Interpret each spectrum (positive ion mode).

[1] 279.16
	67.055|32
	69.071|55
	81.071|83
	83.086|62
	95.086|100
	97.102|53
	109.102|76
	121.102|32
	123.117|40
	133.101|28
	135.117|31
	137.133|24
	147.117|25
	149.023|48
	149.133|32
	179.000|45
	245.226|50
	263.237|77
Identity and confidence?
Low-mass fragments fit 149.133 C11H17+, 147.117 C11H15+, 137.133 C10H17+, 135.117 C10H15+, 123.117 C9H15+, 121.102 C9H13+, 109.102 C8H13+, 97.102 C7H13+, 95.086 C7H11+, 83.086 C6H11+, 81.071 C6H9+, 69.071 C5H9+, 67.055 C5H7+. It comes off at 31.2 min.

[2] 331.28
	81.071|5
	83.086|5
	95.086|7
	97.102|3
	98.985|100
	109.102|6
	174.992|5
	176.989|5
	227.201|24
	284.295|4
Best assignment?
Low-mass fragments fit 109.102 C8H13+, 95.086 C7H11+. It comes off at 31.1 min.

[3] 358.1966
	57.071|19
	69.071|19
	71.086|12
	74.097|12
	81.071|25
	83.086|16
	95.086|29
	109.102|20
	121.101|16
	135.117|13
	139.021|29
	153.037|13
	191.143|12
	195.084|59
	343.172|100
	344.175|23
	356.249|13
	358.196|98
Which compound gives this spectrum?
Low-mass fragments fit 135.117 C10H15+, 121.101 C9H13+, 109.102 C8H13+, 95.086 C7H11+, 83.086 C6H11+, 81.071 C6H9+, 74.097 C4H12N+, 71.086 C5H11+, 69.071 C5H9+. It comes off at 31.1 min.

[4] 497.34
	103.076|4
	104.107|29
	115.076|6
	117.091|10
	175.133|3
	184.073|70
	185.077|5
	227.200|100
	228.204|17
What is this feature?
Low-mass fragments fit 117.091 C6H13O2+, 115.076 C6H11O2+, 104.107 C5H14NO+. Commonly read as 104.107 (choline), though other structures fit. It comes off at 31.4 min.

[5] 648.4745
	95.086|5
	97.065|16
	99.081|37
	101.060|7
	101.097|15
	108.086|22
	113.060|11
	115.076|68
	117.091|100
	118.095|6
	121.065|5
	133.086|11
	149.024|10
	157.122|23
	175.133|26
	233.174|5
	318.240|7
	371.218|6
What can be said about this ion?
Low-mass fragments fit 117.091 C6H13O2+, 115.076 C6H11O2+, 113.060 C6H9O2+, 101.097 C6H13O+, 101.060 C5H9O2+, 99.081 C6H11O+, 97.065 C6H9O+, 95.086 C7H11+. It comes off at 31.1 min.

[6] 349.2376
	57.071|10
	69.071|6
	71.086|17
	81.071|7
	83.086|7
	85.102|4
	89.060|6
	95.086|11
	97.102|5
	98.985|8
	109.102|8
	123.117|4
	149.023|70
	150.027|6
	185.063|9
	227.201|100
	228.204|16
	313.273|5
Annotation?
Low-mass fragments fit 109.102 C8H13+, 95.086 C7H11+, 89.060 C4H9O2+, 83.086 C6H11+, 81.071 C6H9+, 71.086 C5H11+, 69.071 C5H9+, 57.071 C4H9+. It comes off at 31.1 min.

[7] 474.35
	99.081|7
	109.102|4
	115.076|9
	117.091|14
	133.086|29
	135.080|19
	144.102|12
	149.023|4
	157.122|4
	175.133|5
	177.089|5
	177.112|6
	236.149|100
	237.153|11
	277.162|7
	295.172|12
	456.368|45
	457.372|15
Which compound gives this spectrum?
Low-mass fragments fit 117.091 C6H13O2+, 115.076 C6H11O2+, 99.081 C6H11O+. It comes off at 31.2 min.

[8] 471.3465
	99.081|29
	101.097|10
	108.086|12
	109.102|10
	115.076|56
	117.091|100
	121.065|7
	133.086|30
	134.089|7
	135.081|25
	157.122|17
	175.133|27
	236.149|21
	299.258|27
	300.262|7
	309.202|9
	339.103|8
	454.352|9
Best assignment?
Low-mass fragments fit 121.065 C8H9O+, 117.091 C6H13O2+, 115.076 C6H11O2+, 109.102 C8H13+, 101.097 C6H13O+, 99.081 C6H11O+. It comes off at 31.4 min.

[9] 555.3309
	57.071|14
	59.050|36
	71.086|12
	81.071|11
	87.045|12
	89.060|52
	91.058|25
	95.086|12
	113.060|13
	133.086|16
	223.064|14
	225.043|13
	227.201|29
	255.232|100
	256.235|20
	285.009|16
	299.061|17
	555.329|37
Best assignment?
Low-mass fragments fit 113.060 C6H9O2+, 95.086 C7H11+, 89.060 C4H9O2+, 87.045 C4H7O2+, 81.071 C6H9+, 71.086 C5H11+, 59.050 C3H7O+. Commonly read as 89.060 (polyethylene glycol unit), though other structures fit. It comes off at 31.3 min.

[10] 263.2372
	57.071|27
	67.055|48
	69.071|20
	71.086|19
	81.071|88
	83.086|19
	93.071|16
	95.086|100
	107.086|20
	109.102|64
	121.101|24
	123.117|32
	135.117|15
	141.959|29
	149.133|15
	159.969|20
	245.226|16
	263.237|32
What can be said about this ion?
Low-mass fragments fit 149.133 C11H17+, 135.117 C10H15+, 123.117 C9H15+, 121.101 C9H13+, 109.102 C8H13+, 107.086 C8H11+, 95.086 C7H11+, 93.071 C7H9+, 83.086 C6H11+, 81.071 C6H9+, 71.086 C5H11+, 69.071 C5H9+, 67.055 C5H7+. It comes off at 31.1 min.

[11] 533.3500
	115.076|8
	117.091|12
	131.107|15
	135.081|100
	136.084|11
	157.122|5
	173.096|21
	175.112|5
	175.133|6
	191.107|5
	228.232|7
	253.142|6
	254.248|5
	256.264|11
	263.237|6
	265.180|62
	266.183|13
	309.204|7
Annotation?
Low-mass fragments fit 131.107 C7H15O2+, 117.091 C6H13O2+, 115.076 C6H11O2+. It comes off at 31.3 min.

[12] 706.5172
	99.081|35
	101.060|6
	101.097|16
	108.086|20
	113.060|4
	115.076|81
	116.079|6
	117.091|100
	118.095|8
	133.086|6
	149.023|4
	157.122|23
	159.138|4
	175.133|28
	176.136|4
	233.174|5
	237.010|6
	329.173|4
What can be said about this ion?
Low-mass fragments fit 117.091 C6H13O2+, 115.076 C6H11O2+, 101.097 C6H13O+, 101.060 C5H9O2+, 99.081 C6H11O+. It comes off at 31.3 min.

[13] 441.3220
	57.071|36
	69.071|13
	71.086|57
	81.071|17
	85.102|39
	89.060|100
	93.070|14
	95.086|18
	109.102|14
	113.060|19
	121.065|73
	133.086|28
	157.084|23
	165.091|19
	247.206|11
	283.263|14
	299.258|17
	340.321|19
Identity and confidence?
Low-mass fragments fit 121.065 C8H9O+, 113.060 C6H9O2+, 109.102 C8H13+, 95.086 C7H11+, 93.070 C7H9+, 89.060 C4H9O2+, 85.102 C6H13+, 81.071 C6H9+, 71.086 C5H11+, 69.071 C5H9+. Commonly read as 89.060 (polyethylene glycol unit), though other structures fit. It comes off at 31.2 min.

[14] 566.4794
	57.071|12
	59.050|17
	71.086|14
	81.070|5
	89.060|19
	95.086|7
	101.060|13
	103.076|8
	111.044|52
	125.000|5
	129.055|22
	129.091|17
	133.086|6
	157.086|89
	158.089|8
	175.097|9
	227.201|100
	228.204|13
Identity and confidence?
Low-mass fragments fit 129.091 C7H13O2+, 129.055 C6H9O3+, 111.044 C6H7O2+, 103.076 C5H11O2+, 101.060 C5H9O2+, 95.086 C7H11+, 89.060 C4H9O2+, 81.070 C6H9+, 71.086 C5H11+, 59.050 C3H7O+. Commonly read as 89.060 (polyethylene glycol unit), though other structures fit. It comes off at 31.3 min.

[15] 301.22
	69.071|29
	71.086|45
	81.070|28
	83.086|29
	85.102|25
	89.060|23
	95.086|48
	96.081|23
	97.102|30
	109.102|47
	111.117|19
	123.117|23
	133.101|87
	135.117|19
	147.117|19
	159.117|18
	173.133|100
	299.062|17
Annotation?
Low-mass fragments fit 123.117 C9H15+, 111.117 C8H15+, 109.102 C8H13+, 97.102 C7H13+, 96.081 C6H10N+, 95.086 C7H11+, 89.060 C4H9O2+, 85.102 C6H13+, 83.086 C6H11+, 81.070 C6H9+, 71.086 C5H11+, 69.071 C5H9+. Commonly read as 89.060 (polyethylene glycol unit), though other structures fit. It comes off at 31.3 min.

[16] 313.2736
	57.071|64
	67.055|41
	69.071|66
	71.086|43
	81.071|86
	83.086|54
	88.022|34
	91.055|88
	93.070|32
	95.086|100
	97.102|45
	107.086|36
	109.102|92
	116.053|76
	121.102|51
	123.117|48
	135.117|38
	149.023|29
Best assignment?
Low-mass fragments fit 123.117 C9H15+, 109.102 C8H13+, 107.086 C8H11+, 97.102 C7H13+, 95.086 C7H11+, 93.070 C7H9+, 91.055 C7H7+, 83.086 C6H11+, 81.071 C6H9+, 71.086 C5H11+, 69.071 C5H9+, 67.055 C5H7+. Commonly read as 91.055 (benzyl or tropylium), though other structures fit. It comes off at 31.1 min.

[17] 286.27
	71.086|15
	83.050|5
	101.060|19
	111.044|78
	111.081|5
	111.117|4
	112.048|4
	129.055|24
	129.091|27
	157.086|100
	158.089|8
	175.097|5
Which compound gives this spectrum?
Low-mass fragments fit 83.050 C5H7O+, 71.086 C5H11+. It comes off at 31.3 min.

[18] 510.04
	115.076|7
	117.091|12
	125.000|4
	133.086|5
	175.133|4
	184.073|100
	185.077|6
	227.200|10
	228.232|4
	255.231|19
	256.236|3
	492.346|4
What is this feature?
Low-mass fragments fit 117.091 C6H13O2+, 115.076 C6H11O2+. It comes off at 31.4 min.

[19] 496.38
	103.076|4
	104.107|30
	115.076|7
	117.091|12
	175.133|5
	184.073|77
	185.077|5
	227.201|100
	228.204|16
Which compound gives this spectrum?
Low-mass fragments fit 117.091 C6H13O2+, 115.076 C6H11O2+, 104.107 C5H14NO+. Commonly read as 104.107 (choline), though other structures fit. It comes off at 31.4 min.

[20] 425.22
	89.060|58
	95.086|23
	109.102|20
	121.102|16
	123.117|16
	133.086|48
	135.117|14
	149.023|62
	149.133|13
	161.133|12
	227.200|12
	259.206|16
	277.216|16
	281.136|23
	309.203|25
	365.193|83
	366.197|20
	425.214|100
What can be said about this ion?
Low-mass fragments fit 149.133 C11H17+, 135.117 C10H15+, 123.117 C9H15+, 121.102 C9H13+, 109.102 C8H13+, 95.086 C7H11+, 89.060 C4H9O2+. Commonly read as 89.060 (polyethylene glycol unit), though other structures fit. It comes off at 31.3 min.

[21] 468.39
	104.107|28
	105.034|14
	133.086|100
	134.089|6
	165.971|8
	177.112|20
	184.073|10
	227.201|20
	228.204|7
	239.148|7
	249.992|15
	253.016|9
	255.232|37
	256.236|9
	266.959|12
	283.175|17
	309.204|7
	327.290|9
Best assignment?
Low-mass fragments fit 104.107 C5H14NO+. Commonly read as 104.107 (choline), though other structures fit. It comes off at 31.3 min.

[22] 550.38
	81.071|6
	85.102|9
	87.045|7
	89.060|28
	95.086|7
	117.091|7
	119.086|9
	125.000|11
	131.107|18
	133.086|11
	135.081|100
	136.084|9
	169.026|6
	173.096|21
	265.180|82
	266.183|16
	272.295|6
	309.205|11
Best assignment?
Low-mass fragments fit 131.107 C7H15O2+, 119.086 C9H11+, 117.091 C6H13O2+, 95.086 C7H11+, 89.060 C4H9O2+, 87.045 C4H7O2+, 85.102 C6H13+, 81.071 C6H9+. Commonly read as 89.060 (polyethylene glycol unit), though other structures fit. It comes off at 31.2 min.

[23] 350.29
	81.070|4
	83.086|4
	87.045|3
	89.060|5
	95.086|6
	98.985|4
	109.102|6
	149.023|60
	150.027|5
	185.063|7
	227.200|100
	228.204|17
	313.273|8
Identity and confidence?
Low-mass fragments fit 109.102 C8H13+, 95.086 C7H11+. It comes off at 31.1 min.

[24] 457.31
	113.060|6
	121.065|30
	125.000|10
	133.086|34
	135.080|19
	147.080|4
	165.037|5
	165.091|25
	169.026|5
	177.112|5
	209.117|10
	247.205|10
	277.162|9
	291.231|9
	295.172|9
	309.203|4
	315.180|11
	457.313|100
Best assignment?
Low-mass fragments fit 121.065 C8H9O+, 113.060 C6H9O2+. It comes off at 31.4 min.

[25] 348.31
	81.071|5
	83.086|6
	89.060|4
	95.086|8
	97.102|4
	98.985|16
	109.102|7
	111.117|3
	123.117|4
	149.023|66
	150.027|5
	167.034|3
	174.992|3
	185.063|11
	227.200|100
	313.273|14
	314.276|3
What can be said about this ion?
Low-mass fragments fit 109.102 C8H13+, 95.086 C7H11+, 83.086 C6H11+. It comes off at 31.1 min.

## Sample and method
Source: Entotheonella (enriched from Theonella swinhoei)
Mass spectrometer: Q Exactive
Dataset: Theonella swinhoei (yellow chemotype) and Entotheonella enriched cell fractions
